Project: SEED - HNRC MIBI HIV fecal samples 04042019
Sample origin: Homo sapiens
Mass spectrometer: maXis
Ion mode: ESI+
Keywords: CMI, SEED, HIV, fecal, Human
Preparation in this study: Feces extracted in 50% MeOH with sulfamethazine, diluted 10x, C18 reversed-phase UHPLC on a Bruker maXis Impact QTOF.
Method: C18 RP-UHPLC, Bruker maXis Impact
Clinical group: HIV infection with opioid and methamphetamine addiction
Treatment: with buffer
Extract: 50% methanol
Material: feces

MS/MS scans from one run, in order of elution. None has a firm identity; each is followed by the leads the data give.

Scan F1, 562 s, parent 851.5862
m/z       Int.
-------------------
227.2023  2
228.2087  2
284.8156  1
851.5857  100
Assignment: Tentatively CCCCCCCCCCCC(=O)OCCOCCOCCOCCOCCOCCOCCOCCOCCOCCOc1ccc(CCCCCCCC)cc1 or a related isomer (C46H84O12, [M+Na]+). Another ion of the same compound would help confirm this. Estimated probability 0.68.
Annotated peaks: 227.2023 C14H27O2+ | 851.5857 C46H84NaO12+ precursor

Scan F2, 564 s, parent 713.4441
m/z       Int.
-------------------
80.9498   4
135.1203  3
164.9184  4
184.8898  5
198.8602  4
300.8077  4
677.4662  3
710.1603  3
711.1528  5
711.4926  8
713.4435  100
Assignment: Tentative composition C36H66NaO12+. Another ion of the same compound would help confirm this.

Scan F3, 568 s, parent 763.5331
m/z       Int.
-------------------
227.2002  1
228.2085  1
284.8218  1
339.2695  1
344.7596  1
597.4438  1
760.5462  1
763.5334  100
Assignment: Tentatively CCCCCCCCCCCC(=O)OCCOCCOCCOCCOCCOCCOCCOCCOc1ccc(CCCCCCCC)cc1 or a related isomer (C42H76O10, [M+Na]+). Likely class: Benzene and substituted derivatives. Another ion of the same compound would help confirm this. Estimated probability 0.70.
Annotated peaks: 227.2002 C14H27O2+ | 763.5334 C42H76NaO10+ precursor

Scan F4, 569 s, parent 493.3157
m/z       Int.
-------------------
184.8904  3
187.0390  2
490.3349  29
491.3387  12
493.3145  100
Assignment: Composition C26H46NaO7+; not identified further. Another ion of the same compound would help confirm this.

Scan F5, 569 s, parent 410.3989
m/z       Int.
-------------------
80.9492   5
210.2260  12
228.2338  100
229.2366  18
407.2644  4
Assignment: Candidate ion formulas, none certain: C26H52NO2+ (score 0.13, explains 45%). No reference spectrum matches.

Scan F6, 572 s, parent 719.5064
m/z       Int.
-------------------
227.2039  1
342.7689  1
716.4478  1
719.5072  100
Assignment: Composition C40H72NaO9+; not identified further. Another ion of the same compound would help confirm this.

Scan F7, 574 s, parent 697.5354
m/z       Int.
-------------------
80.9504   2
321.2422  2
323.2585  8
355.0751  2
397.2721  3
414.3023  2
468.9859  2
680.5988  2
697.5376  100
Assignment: C42H74NaO6+; most likely C42H74O6 as [M+Na]+. No structure assigned. Likely class: Steroids and steroid derivatives. A better scan would help confirm this. Estimated probability 0.74.
Annotated peaks: 397.2721 C24H38NaO3+ | 697.5376 C42H74NaO6+ precursor
Possible structures for C42H74O6 [M+Na]+ (probability): 10% CCCCCCC(O)CCCCCCCCCCC(=O)OC1CCC2(C)C(CCC3C2CC(O)C2(C)C(C(C)CCC(=O)O)CCC32)C1 (in silico) | 3% CCCCCCC(O)CCCCCCCCCCC(=O)OC1CCC2(C)C(C1)CC(O)C1C2CCC2(C)C(C(C)CCC(=O)O)CCC12 (in silico) | 87% other

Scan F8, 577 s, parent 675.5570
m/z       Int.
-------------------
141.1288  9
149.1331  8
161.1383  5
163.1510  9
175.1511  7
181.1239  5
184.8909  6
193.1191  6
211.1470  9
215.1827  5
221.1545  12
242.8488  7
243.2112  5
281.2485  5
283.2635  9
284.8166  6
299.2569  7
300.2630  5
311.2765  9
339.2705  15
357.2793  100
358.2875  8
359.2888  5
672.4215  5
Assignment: C42H75O6+; most likely C42H74O6 as [M+H]+. No structure assigned. Likely class: Steroids and steroid derivatives. Estimated probability 0.83.
Annotated peaks: 141.1288 C9H17O+ | 149.1331 C11H17+ | 163.1510 C12H19+ | 175.1511 C13H19+ | 181.1239 C11H17O2+ | 215.1827 C16H23+ | 221.1545 C14H21O2+ | 243.2112 C18H27+ | 281.2485 C18H33O2+ | 283.2635 C18H35O2+ | 311.2765 C23H35+ | 339.2705 C24H35O+ | 357.2793 C24H37O2+
Possible structures for C42H74O6 [M+H]+ (probability): 8% CCCCCCC(O)CCCCCCCCCCC(=O)OC1CCC2(C)C(CCC3C2CC(O)C2(C)C(C(C)CCC(=O)O)CCC32)C1 (in silico) | 6% CCCCCCC(O)CCCCCCCCCCC(=O)OC1CCC2(C)C(C1)CC(O)C1C2CCC2(C)C(C(C)CCC(=O)O)CCC12 (in silico) | 86% other

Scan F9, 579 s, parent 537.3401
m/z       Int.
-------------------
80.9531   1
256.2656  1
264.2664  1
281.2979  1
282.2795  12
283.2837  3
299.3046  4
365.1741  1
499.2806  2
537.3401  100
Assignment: Tentative composition C28H50NaO8+. Another ion of the same compound would help confirm this.

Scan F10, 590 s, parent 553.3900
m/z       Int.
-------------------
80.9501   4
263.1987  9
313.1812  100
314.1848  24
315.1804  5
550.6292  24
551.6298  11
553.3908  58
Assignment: Tentative composition C30H58NaO5S+. Estimated probability 0.71.
Annotated peaks: 263.1987 C15H28NaO2+ | 313.1812 C15H30NaO3S+ | 553.3908 C30H58NaO5S+ precursor
Possible structures for C30H58O5S [M+Na]+ (probability): 37% Didodecyl 3,3'-sulphinylbispropionate, CCCCCCCCCCCCOC(=O)CC[S+]([O-])CCC(=O)OCCCCCCCCCCCC | 63% other

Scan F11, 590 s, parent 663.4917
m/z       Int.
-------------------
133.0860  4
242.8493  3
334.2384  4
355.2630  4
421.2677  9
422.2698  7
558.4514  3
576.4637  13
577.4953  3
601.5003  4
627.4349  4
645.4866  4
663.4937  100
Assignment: Tentatively Topostin D (D640), CCCCCCCCCCCCCC(CC(=O)NCC(=O)NC(CO)C(=O)O)OC(=O)CCCCCCCCCCCC(C)C or a related isomer (C36H68N2O7, [M+Na]+). Likely class: Carboxylic acids and derivatives. A better scan would help confirm this. Estimated probability 0.52.
Annotated peaks: 421.2677 C21H38N2NaO5+ | 577.4953 C33H66N2NaO4+ | 601.5003 C35H66N2NaO4+ | 645.4866 C36H66N2NaO6+ | 663.4937 C36H68N2NaO7+ precursor
Possible structures for C36H68N2O7 [M+Na]+ (probability): 30% CC(C)CCCCCCCCCCCC(=O)OC(CCCCCCCCCCC(C)C)CC(=O)NCC(=O)NC(CO)C(=O)O | 10% Topostin D (D640), CCCCCCCCCCCCCC(CC(=O)NCC(=O)NC(CO)C(=O)O)OC(=O)CCCCCCCCCCCC(C)C | 4% NAGlySer 15:0/16:0, CCCCCCCCCCCCCCC(=O)OC(CCCCCCCC)CCCCCCC(=O)NCC(=O)NC(CO)C(=O)O | 3% CC(C)CCCCCCCCCCCC(CC(=O)NCC(=O)NC(CO)C(=O)O)OC(=O)CCCCCCCCCCC(C)C (in silico) | 53% other

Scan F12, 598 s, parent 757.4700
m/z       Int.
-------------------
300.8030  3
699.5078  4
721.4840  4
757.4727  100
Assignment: Composition C38H70NaO13+; not identified further. Another ion of the same compound would help confirm this.

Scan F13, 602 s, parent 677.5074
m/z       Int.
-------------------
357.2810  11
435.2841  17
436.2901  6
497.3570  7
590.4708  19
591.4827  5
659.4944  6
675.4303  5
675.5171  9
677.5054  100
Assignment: C37H70N2NaO7+; most likely C37H70N2O7 as [M+Na]+. No structure assigned. Likely class: Carboxylic acids and derivatives. A better scan would help confirm this. Estimated probability 0.93.
Annotated peaks: 435.2841 C22H40N2NaO5+ | 591.4827 C35H63N2O5+ | 677.5054 C37H70N2NaO7+ precursor
Possible structures for C37H70N2O7 [M+Na]+ (probability): 43% CC(C)CCCCCCCCCCCC(=O)OC(CCCCCCCCCCCC(C)C)CC(=O)NCC(=O)NC(CO)C(=O)O | 6% NAGlySer 15:0/17:0, CCCCCCCCCCCCCCC(=O)OC(CCCCCCCC)CCCCCCCC(=O)NCC(=O)NC(CO)C(=O)O | 4% CCCC(C)CCCCCCCCCC(CC(=O)NCC(=O)NC(CO)C(=O)O)OC(=O)CCCCCCCCCCCC(C)C | 47% other

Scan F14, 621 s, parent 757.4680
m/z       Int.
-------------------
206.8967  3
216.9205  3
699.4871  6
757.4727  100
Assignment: Tentative composition C38H70NaO13+. Another ion of the same compound would help confirm this.

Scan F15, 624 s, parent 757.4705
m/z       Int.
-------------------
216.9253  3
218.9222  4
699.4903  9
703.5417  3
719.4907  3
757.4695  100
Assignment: Composition C38H70NaO13+; not identified further. Another ion of the same compound would help confirm this.

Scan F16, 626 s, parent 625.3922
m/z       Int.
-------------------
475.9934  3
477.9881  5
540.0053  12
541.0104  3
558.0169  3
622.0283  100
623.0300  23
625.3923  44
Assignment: Composition C32H58NaO10+; not identified further. Another ion of the same compound would help confirm this. Some main peaks are unassigned, so the spectrum may be mixed.

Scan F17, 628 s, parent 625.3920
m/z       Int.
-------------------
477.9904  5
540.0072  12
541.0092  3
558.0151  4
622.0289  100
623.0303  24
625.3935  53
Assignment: Composition C32H58NaO10+; not identified further. Another ion of the same compound would help confirm this. Some main peaks are unassigned, so the spectrum may be mixed.

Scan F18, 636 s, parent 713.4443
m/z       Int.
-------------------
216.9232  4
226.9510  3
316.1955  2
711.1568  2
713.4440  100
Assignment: Composition C36H66NaO12+; not identified further. Another ion of the same compound would help confirm this.

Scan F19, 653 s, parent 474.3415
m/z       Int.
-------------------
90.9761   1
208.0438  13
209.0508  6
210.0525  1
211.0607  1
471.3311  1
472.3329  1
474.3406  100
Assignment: Candidate ion formulas, none certain: C23H49NNaO7+ (score 0.12, explains 85%). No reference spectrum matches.
